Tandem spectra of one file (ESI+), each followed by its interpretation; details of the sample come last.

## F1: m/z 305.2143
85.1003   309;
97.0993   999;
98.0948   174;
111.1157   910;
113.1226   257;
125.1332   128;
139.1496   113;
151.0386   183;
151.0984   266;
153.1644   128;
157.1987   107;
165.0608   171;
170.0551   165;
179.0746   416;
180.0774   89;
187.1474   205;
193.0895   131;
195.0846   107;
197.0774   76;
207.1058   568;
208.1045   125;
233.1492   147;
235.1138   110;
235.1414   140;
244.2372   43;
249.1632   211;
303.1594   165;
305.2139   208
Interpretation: Ion formula probably C16H33O3S+. A better scan would help confirm this. Observed at 5.3 min.

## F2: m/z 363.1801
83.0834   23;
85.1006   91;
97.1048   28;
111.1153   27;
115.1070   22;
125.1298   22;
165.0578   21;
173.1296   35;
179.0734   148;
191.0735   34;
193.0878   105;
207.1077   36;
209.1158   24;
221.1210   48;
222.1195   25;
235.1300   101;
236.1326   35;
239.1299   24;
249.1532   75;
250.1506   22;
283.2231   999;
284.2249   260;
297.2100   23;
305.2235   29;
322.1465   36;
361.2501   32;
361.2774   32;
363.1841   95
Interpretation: Ion C15H32NaO6S+, likely [M+Na]+ of C15H32O6S; structure open. Confidence 0.78. Observed at 5.3 min.
Ranked candidates for C15H32O6S [M+Na]+: 2-(2-undecoxyethoxy)ethyl hydrogen sulfate, CCCCCCCCCCCOCCOCCOS(=O)(=O)O 0.24; (3-dodecoxy-2-hydroxypropyl) hydrogen sulfate, CCCCCCCCCCCCOCC(O)COS(=O)(=O)O 0.12; (2-dodecoxy-3-hydroxypropyl) hydrogen sulfate, CCCCCCCCCCCCOC(CO)COS(=O)(=O)O 0.04; 2,3-dihydroxypentadecyl hydrogen sulfate, CCCCCCCCCCCCC(O)C(O)COS(=O)(=O)O 0.03; not listed 0.57
Assigned peaks: 85.1006 C6H13+; 179.0734 C7H15O3S+; 193.0878 C8H17O3S+; 221.1210 C10H21O3S+; 249.1532 C12H25O3S+; 283.2231 C15H32NaO3+ loss of SO3; 363.1841 C15H32NaO6S+ (precursor)

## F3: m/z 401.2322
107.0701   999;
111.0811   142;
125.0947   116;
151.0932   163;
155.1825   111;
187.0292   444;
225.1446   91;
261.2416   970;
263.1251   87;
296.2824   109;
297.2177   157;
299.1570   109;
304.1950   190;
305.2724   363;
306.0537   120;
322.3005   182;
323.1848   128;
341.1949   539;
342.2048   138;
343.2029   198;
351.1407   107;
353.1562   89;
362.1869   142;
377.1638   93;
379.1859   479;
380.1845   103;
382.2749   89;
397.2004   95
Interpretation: Neutral losses: C6H6 to 323.1848. Low-mass fragments fit 111.0811 C7H11O+, 107.0701 C4H11O3+. Observed at 5.3 min.

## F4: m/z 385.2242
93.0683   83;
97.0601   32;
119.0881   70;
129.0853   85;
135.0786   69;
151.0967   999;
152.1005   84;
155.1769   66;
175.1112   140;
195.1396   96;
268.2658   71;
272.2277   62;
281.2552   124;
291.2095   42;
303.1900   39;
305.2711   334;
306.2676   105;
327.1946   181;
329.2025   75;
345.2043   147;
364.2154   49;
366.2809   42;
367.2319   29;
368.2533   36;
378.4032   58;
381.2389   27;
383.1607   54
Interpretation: Tentatively 2-[2-(2-undecoxyethoxy)ethoxy]ethyl hydrogen sulfate, CCCCCCCCCCCOCCOCCOCCOS(=O)(=O)O or a related isomer (C17H36O7S, [M+H]+). Likely class: Organic sulfuric acids and derivatives. A better scan would help confirm this. Confidence 0.56. Observed at 5.4 min.
Ranked candidates for C17H36O7S [M+H]+: 2-[2-(2-undecoxyethoxy)ethoxy]ethyl hydrogen sulfate, CCCCCCCCCCCOCCOCCOCCOS(=O)(=O)O 0.56; not listed 0.44
Assigned peaks: 119.0881 C6H15S+; 151.0967 C6H15O4+; 175.1112 C12H15O+

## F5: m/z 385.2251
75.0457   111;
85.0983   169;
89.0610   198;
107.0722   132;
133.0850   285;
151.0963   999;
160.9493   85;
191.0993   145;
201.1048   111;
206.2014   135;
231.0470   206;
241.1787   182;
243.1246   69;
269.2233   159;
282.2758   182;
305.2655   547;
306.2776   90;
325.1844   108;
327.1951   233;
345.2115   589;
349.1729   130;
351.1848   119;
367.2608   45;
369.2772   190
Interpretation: Composition C17H37O7S+; not identified further. A better scan would help confirm this. Observed at 5.4 min.

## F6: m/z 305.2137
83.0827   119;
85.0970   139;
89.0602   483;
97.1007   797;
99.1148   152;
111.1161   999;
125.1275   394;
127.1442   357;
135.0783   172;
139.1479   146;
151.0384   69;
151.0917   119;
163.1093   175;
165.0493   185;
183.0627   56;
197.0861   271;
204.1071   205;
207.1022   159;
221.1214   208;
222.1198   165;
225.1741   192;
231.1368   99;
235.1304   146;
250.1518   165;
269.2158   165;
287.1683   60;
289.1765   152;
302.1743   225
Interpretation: Ion formula probably C16H33O3S+. A better scan would help confirm this. Much of the strong signal is not assigned to this ion. Observed at 5.4 min.

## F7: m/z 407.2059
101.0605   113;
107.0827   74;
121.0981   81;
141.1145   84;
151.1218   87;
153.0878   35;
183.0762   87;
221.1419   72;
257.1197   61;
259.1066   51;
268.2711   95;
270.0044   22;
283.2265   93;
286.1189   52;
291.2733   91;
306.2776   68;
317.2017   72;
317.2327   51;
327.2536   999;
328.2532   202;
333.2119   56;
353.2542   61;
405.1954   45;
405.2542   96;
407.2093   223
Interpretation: Composition C17H36NaO7S+; not identified further. A better scan would help confirm this. Observed at 5.4 min.

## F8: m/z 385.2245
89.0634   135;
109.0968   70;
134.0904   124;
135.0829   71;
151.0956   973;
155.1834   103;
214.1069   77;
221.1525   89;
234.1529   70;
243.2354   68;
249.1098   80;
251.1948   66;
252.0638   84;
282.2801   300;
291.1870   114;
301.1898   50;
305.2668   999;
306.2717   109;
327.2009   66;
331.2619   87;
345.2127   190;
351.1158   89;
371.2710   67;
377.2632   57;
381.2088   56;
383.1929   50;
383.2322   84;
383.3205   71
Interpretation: Tentatively 2-[2-(2-undecoxyethoxy)ethoxy]ethyl hydrogen sulfate, CCCCCCCCCCCOCCOCCOCCOS(=O)(=O)O or a related isomer (C17H36O7S, [M+H]+). A better scan would help confirm this. Confidence 0.57. Observed at 5.4 min.
Ranked candidates for C17H36O7S [M+H]+: 2-[2-(2-undecoxyethoxy)ethoxy]ethyl hydrogen sulfate, CCCCCCCCCCCOCCOCCOCCOS(=O)(=O)O 0.57; not listed 0.43
Assigned peaks: 135.0829 C6H15OS+; 151.0956 C6H15O4+; 221.1525 C14H21O2+; 305.2668 C17H37O4+ loss of SO3

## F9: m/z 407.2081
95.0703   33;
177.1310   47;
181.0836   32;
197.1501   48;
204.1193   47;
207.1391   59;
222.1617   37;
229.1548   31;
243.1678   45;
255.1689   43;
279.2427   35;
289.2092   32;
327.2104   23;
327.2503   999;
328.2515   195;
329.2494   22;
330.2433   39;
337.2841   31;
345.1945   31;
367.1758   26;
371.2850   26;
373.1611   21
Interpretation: Ion C17H36NaO7S+, likely [M+Na]+ of C17H36O7S; structure open. Confidence 0.89. Observed at 5.4 min.
Ranked candidates for C17H36O7S [M+Na]+: 2-[2-(2-undecoxyethoxy)ethoxy]ethyl hydrogen sulfate, CCCCCCCCCCCOCCOCCOCCOS(=O)(=O)O 0.46; not listed 0.54
Assigned peaks: 177.1310 C9H21OS+; 197.1501 C10H22NaO2+; 207.1391 C13H19O2+; 327.2503 C17H36NaO4+ loss of SO3

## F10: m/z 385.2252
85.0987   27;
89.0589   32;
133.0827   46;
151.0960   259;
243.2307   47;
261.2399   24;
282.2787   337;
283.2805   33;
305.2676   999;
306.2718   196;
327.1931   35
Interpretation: Tentatively 2-[2-(2-undecoxyethoxy)ethoxy]ethyl hydrogen sulfate, CCCCCCCCCCCOCCOCCOCCOS(=O)(=O)O or a related isomer (C17H36O7S, [M+H]+). A better scan would help confirm this. Confidence 0.57. Observed at 5.4 min.
Ranked candidates for C17H36O7S [M+H]+: 2-[2-(2-undecoxyethoxy)ethoxy]ethyl hydrogen sulfate, CCCCCCCCCCCOCCOCCOCCOS(=O)(=O)O 0.57; not listed 0.43
Assigned peaks: 151.0960 C6H15O4+; 243.2307 C15H31O2+; 305.2676 C17H37O4+ loss of SO3

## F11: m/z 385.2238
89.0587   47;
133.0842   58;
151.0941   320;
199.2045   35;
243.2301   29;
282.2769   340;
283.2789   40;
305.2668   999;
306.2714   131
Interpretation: Tentatively 2-[2-(2-undecoxyethoxy)ethoxy]ethyl hydrogen sulfate, CCCCCCCCCCCOCCOCCOCCOS(=O)(=O)O or a related isomer (C17H36O7S, [M+H]+). A better scan would help confirm this. Confidence 0.62. Observed at 5.5 min.
Ranked candidates for C17H36O7S [M+H]+: 2-[2-(2-undecoxyethoxy)ethoxy]ethyl hydrogen sulfate, CCCCCCCCCCCOCCOCCOCCOS(=O)(=O)O 0.62; not listed 0.38
Assigned peaks: 89.0587 C4H9O2+; 305.2668 C17H37O4+ loss of SO3

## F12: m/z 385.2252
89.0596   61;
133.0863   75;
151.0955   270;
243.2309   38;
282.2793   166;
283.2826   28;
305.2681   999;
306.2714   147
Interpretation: Tentatively 2-[2-(2-undecoxyethoxy)ethoxy]ethyl hydrogen sulfate, CCCCCCCCCCCOCCOCCOCCOS(=O)(=O)O or a related isomer (C17H36O7S, [M+H]+). Confidence 0.62. Observed at 5.5 min.
Ranked candidates for C17H36O7S [M+H]+: 2-[2-(2-undecoxyethoxy)ethoxy]ethyl hydrogen sulfate, CCCCCCCCCCCOCCOCCOCCOS(=O)(=O)O 0.62; not listed 0.38
Assigned peaks: 89.0596 C4H9O2+; 133.0863 C6H13O3+; 151.0955 C6H15O4+; 305.2681 C17H37O4+ loss of SO3

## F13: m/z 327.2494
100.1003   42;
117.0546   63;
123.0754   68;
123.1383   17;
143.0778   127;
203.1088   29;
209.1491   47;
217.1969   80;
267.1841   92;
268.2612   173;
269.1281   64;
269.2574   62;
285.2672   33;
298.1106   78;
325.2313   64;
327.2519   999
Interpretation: Ion formula probably C19H35O4+. A better scan would help confirm this. Observed at 5.5 min.

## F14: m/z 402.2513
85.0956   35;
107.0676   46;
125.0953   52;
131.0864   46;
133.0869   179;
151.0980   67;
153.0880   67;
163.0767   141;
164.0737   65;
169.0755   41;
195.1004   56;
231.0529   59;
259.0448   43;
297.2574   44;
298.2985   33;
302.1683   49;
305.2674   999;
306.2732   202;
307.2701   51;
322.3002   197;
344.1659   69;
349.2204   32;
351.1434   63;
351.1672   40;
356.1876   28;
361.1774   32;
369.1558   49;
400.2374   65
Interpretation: Ion C17H40NO7S+, likely [M+NH4]+ of C17H36O7S; structure open. Confidence 0.81. Observed at 5.5 min.
Ranked candidates for C17H36O7S [M+NH4]+: 2-[2-(2-undecoxyethoxy)ethoxy]ethyl hydrogen sulfate, CCCCCCCCCCCOCCOCCOCCOS(=O)(=O)O 0.47; not listed 0.53
Assigned peaks: 125.0953 C8H13O+; 131.0864 C10H11+; 133.0869 C6H13O3+; 164.0737 C6H14NO2S+; 195.1004 C11H15O3+; 231.0529 C6H15O7S+; 305.2674 C17H37O4+ loss of H3NO3S

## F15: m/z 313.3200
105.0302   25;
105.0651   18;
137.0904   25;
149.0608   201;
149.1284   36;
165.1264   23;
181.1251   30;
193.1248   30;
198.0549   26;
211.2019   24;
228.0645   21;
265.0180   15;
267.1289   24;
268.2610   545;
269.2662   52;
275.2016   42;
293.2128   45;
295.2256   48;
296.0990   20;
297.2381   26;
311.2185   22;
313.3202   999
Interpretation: Tentatively N-[3-(dimethylamino)propyl]tetradecanamide, CCCCCCCCCCCCCC(=O)NCCCN(C)C or a related isomer (C19H40N2O, [M+H]+). Confidence 0.51. Observed at 5.5 min.
Ranked candidates for C19H40N2O [M+H]+: N-[3-(dimethylamino)propyl]tetradecanamide, CCCCCCCCCCCCCC(=O)NCCCN(C)C 0.41; N-[2-(dimethylamino)ethyl]pentadecanamide, CCCCCCCCCCCCCCC(=O)NCCN(C)C 0.06; not listed 0.53
Assigned peaks: 165.1264 C11H17O+; 268.2610 C17H34NO+ loss of C2H7N; 313.3202 C19H41N2O+ (precursor)

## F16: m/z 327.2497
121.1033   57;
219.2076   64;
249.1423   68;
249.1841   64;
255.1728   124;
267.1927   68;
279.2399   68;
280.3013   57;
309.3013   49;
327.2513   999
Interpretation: Ion formula probably C19H35O4+. A better scan would help confirm this. Observed at 5.6 min.

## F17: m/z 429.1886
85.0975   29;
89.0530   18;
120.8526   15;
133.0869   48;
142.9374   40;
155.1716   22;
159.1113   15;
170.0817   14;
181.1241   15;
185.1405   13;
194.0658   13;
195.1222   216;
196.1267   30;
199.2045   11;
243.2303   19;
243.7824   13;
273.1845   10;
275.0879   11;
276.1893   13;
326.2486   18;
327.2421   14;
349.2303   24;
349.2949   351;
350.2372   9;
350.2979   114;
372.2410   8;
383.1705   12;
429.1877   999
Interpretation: Ion formula probably C22H30NaO7+. A better scan would help confirm this. Observed at 5.6 min.

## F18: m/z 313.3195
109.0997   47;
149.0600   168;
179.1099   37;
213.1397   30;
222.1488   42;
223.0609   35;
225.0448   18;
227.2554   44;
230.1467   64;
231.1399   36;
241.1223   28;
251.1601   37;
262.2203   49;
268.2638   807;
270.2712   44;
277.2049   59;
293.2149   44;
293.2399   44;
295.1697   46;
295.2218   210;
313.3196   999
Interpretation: Ion C19H41N2O+, likely [M+H]+ of C19H40N2O; structure open. A better scan would help confirm this. Confidence 0.81. Observed at 5.6 min.
Ranked candidates for C19H40N2O [M+H]+: N-[3-(dimethylamino)propyl]tetradecanamide, CCCCCCCCCCCCCC(=O)NCCCN(C)C 0.11; not listed 0.89
Assigned peaks: 109.0997 C8H13+; 268.2638 C17H34NO+ loss of C2H7N; 313.3196 C19H41N2O+ (precursor)

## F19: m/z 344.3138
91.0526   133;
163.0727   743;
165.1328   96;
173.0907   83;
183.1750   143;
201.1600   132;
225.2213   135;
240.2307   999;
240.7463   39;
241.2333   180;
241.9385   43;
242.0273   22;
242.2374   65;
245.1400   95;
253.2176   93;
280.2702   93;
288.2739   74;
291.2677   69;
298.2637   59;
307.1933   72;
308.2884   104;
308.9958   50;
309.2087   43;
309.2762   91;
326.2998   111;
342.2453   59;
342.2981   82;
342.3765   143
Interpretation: Ion formula probably C20H42NO3+. Observed at 5.6 min.

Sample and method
Organism: Homo sapiens
Instrument: maXis
Preparation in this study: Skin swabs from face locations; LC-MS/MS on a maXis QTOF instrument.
Treatment: Colgate facial cleanser
Time: day 1, 0 hours after first use
Material: facial skin swab
Title: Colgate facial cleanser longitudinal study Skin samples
